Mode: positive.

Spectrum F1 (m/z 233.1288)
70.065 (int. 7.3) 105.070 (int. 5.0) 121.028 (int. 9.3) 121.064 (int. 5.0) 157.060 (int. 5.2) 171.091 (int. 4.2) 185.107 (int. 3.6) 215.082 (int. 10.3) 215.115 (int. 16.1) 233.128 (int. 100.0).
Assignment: Main product ions: 121.028 C7H5O2+, 70.065 C4H8N+. Best ion formula, uncertain: C13H17N2O2+. tR 1.1 min.
Possible structures for C13H16N2O2 [M+H]+ (probability): 30% Pirmagrel, O=C(O)CCCCCc1cccc2cncn12; 70% none of these

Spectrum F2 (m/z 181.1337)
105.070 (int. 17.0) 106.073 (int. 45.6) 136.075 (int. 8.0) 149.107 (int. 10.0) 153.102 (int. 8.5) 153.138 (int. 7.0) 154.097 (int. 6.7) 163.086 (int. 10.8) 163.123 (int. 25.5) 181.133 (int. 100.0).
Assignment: Losses from the precursor: H2O to 163.123, C2H4 to 153.102, CH4O to 149.107, C2H7N to 136.075. Peaks explained: 163.123 C10H15N2+, 153.138 C9H17N2+, 153.102 C8H13N2O+, 149.107 C9H13N2+, 136.075 C8H10NO+, 105.070 C8H9+. C10H17N2O+; most likely C10H16N2O as [M+H]+. No structure assigned. tR 0.9 min.

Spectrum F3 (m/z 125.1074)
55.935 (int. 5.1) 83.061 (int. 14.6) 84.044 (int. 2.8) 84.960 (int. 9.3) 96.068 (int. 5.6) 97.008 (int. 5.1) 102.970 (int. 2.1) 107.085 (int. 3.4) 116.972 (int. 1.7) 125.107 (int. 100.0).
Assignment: Losses from the precursor: C3H6 to 83.061. Composition C7H13N2+; not identified further. tR 0.9 min.

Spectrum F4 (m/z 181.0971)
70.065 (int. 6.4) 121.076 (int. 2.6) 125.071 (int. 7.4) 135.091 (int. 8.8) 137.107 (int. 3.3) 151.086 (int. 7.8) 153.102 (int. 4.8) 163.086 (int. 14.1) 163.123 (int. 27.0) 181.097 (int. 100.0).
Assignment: Losses from the precursor: H2O to 163.086, CO to 153.102, CH2O to 151.086, CH2O2 to 135.091. Assigned ions: 163.086 C9H11N2O+, 151.086 C8H11N2O+, 135.091 C8H11N2+, 125.071 C6H9N2O+. Composition C9H13N2O2+; not identified further. tR 0.5 min.

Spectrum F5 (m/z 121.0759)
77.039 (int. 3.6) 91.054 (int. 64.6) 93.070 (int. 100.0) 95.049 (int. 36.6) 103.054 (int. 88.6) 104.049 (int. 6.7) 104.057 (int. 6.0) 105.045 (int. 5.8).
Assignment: Fragments: 105.045 C6H5N2+, 104.049 C7H6N+. C7H9N2+; most likely C7H8N2 as [M+H]+. No structure assigned. tR 0.5 min.

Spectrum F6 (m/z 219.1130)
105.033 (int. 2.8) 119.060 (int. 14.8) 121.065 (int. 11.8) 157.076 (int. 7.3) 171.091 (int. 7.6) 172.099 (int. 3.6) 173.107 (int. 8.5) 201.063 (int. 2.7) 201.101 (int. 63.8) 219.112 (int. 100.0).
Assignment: Losses from the precursor: H2O to 201.101, CH2O2 to 173.107. Fragment formulas: 201.101 C12H13N2O+, 173.107 C11H13N2+, 121.065 C8H9O+, 119.060 C7H7N2+. C12H15N2O2+; most likely C12H14N2O2 as [M+H]+. No structure assigned. tR 0.6 min.

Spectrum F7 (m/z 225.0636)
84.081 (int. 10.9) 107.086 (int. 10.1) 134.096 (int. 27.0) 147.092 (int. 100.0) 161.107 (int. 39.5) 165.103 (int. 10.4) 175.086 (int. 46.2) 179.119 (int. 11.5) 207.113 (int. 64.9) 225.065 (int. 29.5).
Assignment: Composition C11H10N2NaO2+; not identified further. This ion alone may not settle the call. Some main peaks are unassigned, so the spectrum may be mixed. tR 1.1 min.

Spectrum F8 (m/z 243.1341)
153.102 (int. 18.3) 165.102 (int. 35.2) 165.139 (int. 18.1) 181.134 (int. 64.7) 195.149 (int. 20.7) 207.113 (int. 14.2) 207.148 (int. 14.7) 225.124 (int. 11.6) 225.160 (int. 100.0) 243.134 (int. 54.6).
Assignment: Losses from the precursor: H2O to 225.124, 2 H2O to 207.113. C11H19N2O4+; most likely C11H18N2O4 as [M+H]+. No structure assigned. This scan alone may not settle the call. tR 0.9 min.

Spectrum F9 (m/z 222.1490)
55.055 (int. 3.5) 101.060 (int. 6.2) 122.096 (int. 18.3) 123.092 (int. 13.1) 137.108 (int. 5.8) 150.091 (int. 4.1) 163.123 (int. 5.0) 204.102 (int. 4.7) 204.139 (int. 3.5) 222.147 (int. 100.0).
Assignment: Losses from the precursor: H2O to 204.139. Fragments with one fitting formula: 163.123 C10H15N2+, 150.091 C9H12NO+, 122.096 C8H12N+, 101.060 C5H9O2+, 55.055 C4H7+. tR 0.9 min.

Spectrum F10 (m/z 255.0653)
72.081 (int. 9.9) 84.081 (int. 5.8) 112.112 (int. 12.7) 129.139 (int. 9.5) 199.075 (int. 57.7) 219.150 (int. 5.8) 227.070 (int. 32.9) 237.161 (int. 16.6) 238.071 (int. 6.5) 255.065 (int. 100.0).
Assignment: Losses from the precursor: CO to 227.070. Fragments with one fitting formula: 84.081 C5H10N+, 72.081 C4H10N+. tR 1.3 min.

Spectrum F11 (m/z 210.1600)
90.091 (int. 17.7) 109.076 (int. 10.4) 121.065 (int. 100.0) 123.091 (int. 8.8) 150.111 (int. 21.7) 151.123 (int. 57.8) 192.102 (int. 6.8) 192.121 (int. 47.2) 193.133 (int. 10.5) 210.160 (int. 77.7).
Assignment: Losses from the precursor: NH3 to 193.133. Assigned ions: 193.133 C11H17N2O+, 151.123 C9H15N2+, 121.065 C8H9O+, 90.091 C4H12NO+. Best ion formula, uncertain: C11H20N3O+. tR 0.7 min.

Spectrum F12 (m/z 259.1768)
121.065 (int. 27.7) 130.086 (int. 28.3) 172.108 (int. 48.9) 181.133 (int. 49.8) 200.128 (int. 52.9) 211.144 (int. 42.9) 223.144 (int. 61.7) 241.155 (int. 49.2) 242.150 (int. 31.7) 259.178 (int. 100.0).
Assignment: Losses from the precursor: NH3 to 242.150. Fragments: 200.128 C10H18NO3+, 181.133 C10H17N2O+, 172.108 C7H14N3O2+. Best ion formula, uncertain: C11H23N4O3+. Class: Carboxylic acids and derivatives. tR 0.8 min.

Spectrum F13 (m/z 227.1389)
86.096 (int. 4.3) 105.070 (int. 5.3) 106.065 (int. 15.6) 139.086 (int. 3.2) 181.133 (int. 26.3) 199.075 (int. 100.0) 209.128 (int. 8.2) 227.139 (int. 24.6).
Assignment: Losses from the precursor: CH2O2 to 181.133. Fragments: 209.128 C11H17N2O2+, 181.133 C10H17N2O+, 106.065 C7H8N+, 105.070 C8H9+. Best ion formula, uncertain: C11H19N2O3+. tR 1.2 min.

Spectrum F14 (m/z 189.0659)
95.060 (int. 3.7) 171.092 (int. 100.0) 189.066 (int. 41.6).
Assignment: Composition C10H9N2O2+; not identified further. This scan alone may not settle the call. Some main peaks are unassigned, so the spectrum may be mixed. tR 0.8 min.

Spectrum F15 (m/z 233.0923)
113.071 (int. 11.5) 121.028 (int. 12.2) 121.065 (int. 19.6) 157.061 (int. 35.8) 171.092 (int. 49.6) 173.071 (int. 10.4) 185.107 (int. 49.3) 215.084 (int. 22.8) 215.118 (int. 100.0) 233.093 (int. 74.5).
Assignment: Losses from the precursor: C2H4O2 to 173.071. Fragments: 171.092 C11H11N2+, 157.061 C6H9N2O3+. C12H13N2O3+; most likely C12H12N2O3 as [M+H]+. No structure assigned. tR 0.8 min.

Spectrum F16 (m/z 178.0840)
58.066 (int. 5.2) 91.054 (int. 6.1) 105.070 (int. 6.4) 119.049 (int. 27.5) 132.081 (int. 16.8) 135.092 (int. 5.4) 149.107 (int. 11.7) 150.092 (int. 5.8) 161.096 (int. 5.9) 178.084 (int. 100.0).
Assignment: Composition C8H13NNaO2+; not identified further. This ion alone may not settle the call. tR 0.9 min.

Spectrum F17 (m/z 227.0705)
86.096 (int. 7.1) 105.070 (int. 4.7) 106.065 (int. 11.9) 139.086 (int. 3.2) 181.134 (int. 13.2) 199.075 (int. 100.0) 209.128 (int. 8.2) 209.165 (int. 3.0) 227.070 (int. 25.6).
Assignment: Losses from the precursor: CO to 199.075. Best ion formula, uncertain: C14H11O3+. This spectrum alone may not be enough to confirm it. tR 1.2 min.

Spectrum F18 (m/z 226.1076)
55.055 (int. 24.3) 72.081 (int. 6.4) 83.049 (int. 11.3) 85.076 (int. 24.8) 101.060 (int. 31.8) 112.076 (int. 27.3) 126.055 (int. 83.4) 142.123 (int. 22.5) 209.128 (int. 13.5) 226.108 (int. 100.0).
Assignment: Main product ions: 126.055 C6H8NO2+, 112.076 C6H10NO+, 101.060 C5H9O2+, 55.055 C4H7+. C11H16NO4+; most likely C11H15NO4 as [M+H]+. No structure assigned. tR 0.7 min.
Possible structures for C11H15NO4 [M+H]+ (probability): 15% 5-(3-hydroxy-2-methyl-4-oxo-1-pyridinyl)pentanoic acid, Cc1c(O)c(=O)ccn1CCCCC(=O)O; 85% none of these

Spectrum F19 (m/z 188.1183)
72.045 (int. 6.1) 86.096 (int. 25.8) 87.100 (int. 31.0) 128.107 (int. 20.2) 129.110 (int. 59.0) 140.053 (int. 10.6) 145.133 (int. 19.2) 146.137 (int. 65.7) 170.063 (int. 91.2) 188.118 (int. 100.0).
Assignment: Composition C11H14N3+; not identified further. This ion alone may not settle the call. Some main peaks are unassigned, so the spectrum may be mixed. tR 0.7 min.

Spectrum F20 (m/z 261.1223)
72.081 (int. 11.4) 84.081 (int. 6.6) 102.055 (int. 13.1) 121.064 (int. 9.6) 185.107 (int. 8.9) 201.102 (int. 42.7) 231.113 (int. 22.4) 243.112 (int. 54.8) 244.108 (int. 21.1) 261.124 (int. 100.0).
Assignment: Losses from the precursor: H2O to 243.112, C2H4O2 to 201.102. Fragments with one fitting formula: 102.055 C4H8NO2+, 84.081 C5H10N+, 72.081 C4H10N+. tR 0.8 min.

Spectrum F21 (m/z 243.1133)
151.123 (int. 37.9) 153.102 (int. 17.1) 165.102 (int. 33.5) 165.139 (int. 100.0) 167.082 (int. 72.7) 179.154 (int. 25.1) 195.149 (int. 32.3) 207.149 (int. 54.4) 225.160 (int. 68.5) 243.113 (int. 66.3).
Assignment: Best ion formula, uncertain: C14H15N2O2+. This ion alone may not settle the call. tR 1.2 min.

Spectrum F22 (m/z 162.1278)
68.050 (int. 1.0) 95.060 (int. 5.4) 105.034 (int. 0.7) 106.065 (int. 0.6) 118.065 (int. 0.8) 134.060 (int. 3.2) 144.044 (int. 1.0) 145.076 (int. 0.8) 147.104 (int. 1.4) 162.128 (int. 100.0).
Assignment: Losses from the precursor: C4H8 to 106.065. Fragments with one fitting formula: 118.065 C8H8N+, 106.065 C7H8N+, 68.050 C4H6N+. tR 0.8 min.

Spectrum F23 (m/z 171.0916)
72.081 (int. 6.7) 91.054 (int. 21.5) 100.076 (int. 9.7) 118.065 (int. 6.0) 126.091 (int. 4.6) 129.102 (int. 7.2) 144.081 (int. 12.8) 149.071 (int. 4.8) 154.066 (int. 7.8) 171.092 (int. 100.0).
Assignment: Losses from the precursor: NH3 to 154.066, HCN to 144.081. Assigned ions: 154.066 C11H8N+, 144.081 C10H10N+, 118.065 C8H8N+, 91.054 C7H7+. C11H11N2+; most likely C11H10N2 as [M+H]+. No structure assigned. tR 0.7 min.

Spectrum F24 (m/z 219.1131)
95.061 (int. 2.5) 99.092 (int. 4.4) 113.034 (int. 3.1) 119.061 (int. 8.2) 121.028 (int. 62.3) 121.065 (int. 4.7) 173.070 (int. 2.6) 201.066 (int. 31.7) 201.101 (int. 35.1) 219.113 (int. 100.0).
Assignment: Losses from the precursor: H2O to 201.101. Assigned ions: 201.101 C12H13N2O+, 121.028 C7H5O2+. C12H15N2O2+; most likely C12H14N2O2 as [M+H]+. No structure assigned. tR 1.0 min.
Possible structures for C12H14N2O2 [M+H]+ (probability): 6% N-(4-cyanobutyl)-4-hydroxybenzamide, N#CCCCCNC(=O)c1ccc(O)cc1; 6% N-(cyclopentylideneamino)-2-hydroxybenzamide, O=C(NN=C1CCCC1)c1ccccc1O; 88% none of these

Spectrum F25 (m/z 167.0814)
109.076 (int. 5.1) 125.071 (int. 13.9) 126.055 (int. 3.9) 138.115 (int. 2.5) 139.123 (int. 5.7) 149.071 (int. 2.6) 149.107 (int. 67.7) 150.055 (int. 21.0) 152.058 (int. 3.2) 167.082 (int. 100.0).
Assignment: Losses from the precursor: NH3 to 150.055, C2H2O to 125.071. Fragment formulas: 150.055 C8H8NO2+, 125.071 C6H9N2O+, 109.076 C6H9N2+. C8H11N2O2+; most likely C8H10N2O2 as [M+H]+. No structure assigned. tR 0.4 min.

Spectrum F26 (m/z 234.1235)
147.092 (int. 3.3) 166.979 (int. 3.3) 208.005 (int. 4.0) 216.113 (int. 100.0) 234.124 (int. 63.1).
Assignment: Losses from the precursor: H2O to 216.113. C12H16N3O2+; most likely C12H15N3O2 as [M+H]+. No structure assigned. tR 1.3 min.

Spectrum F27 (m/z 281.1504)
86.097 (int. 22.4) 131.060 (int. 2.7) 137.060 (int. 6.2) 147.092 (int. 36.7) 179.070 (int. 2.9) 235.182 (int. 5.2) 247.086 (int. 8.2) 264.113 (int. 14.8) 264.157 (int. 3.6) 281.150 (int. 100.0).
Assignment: C14H21N2O4+; most likely C14H20N2O4 as [M+H]+. No structure assigned. This scan alone may not settle the call. tR 1.3 min.
Possible structures for C14H20N2O4 [M+H]+ (probability): 30% COc1cc(C=CC(=O)NCC(O)CCN)ccc1O; 8% COc1cc(C=CC(O)=NCCC(O)CN)ccc1O; 62% none of these

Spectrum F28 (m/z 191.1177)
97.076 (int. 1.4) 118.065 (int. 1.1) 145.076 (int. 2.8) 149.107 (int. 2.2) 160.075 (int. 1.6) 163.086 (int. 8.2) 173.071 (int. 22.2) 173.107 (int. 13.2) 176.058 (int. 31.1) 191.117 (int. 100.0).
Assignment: Losses from the precursor: H2O to 173.107, C2H4 to 163.086. Composition C11H15N2O+; not identified further. This scan alone may not settle the call. tR 0.6 min.

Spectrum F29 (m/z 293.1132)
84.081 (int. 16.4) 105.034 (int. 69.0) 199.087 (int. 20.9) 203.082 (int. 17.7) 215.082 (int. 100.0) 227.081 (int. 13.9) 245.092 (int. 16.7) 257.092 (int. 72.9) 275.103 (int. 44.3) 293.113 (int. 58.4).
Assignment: Losses from the precursor: H2O to 275.103, 2 H2O to 257.092. Main product ions: 257.092 C14H13N2O3+, 215.082 C12H11N2O2+, 105.034 C7H5O+. Likely O=C(c1ccccc1)c1ncc(C(O)C(O)C(O)CO)[nH]1 (C14H16N2O5, [M+H]+). tR 1.0 min.
Possible structures for C14H16N2O5 [M+H]+ (probability): 74% O=C(c1ccccc1)c1ncc(C(O)C(O)C(O)CO)[nH]1; 26% none of these

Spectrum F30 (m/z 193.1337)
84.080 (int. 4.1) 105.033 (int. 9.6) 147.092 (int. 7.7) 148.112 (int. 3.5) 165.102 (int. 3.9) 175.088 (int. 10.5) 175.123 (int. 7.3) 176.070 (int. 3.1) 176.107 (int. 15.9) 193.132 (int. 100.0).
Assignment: Losses from the precursor: NH3 to 176.107, H2O to 175.123, C2H4 to 165.102, C2H6O to 147.092. Assigned ions: 176.107 C11H14NO+, 105.033 C7H5O+. C11H17N2O+; most likely C11H16N2O as [M+H]+. No structure assigned. tR 1.0 min.
Possible structures for C11H16N2O [M+H]+ (probability): 31% Aminobutyl benzamide, NCCCCNC(=O)c1ccccc1; 69% none of these

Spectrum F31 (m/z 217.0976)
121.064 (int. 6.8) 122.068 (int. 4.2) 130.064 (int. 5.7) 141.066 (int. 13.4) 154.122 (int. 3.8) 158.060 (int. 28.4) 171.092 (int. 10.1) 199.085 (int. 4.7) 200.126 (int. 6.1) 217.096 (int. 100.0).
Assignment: Losses from the precursor: CH2O2 to 171.092. Peaks explained: 171.092 C11H11N2+, 158.060 C10H8NO+, 141.066 C6H9N2O2+, 121.064 C8H9O+. Best ion formula, uncertain: C12H13N2O2+. tR 1.0 min.

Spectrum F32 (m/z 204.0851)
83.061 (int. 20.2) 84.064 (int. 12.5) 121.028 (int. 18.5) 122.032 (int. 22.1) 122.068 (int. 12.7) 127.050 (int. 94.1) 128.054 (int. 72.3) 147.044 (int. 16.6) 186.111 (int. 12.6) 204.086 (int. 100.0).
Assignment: Fragments with one fitting formula: 127.050 C5H7N2O2+, 83.061 C4H7N2+. tR 1.1 min.

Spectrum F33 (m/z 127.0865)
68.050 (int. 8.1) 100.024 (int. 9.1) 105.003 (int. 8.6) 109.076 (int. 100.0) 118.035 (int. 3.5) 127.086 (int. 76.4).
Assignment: Losses from the precursor: H2O to 109.076. Peaks explained: 109.076 C6H9N2+, 68.050 C4H6N+. C6H11N2O+; most likely C6H10N2O as [M+H]+. No structure assigned. tR 0.3 min.

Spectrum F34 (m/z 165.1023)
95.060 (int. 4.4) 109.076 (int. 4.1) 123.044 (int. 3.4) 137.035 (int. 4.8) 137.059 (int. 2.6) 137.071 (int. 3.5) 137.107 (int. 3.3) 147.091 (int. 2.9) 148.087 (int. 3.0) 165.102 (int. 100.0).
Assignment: Losses from the precursor: H2O to 147.091, CO to 137.107, C2H4 to 137.071. Fragment formulas: 137.107 C8H13N2+, 137.071 C7H9N2O+, 109.076 C6H9N2+, 95.060 C5H7N2+. C9H13N2O+; most likely C9H12N2O as [M+H]+. No structure assigned. tR 0.8 min.

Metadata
Source given for the study: environmental samples
Acquired on: Q Exactive
Preparation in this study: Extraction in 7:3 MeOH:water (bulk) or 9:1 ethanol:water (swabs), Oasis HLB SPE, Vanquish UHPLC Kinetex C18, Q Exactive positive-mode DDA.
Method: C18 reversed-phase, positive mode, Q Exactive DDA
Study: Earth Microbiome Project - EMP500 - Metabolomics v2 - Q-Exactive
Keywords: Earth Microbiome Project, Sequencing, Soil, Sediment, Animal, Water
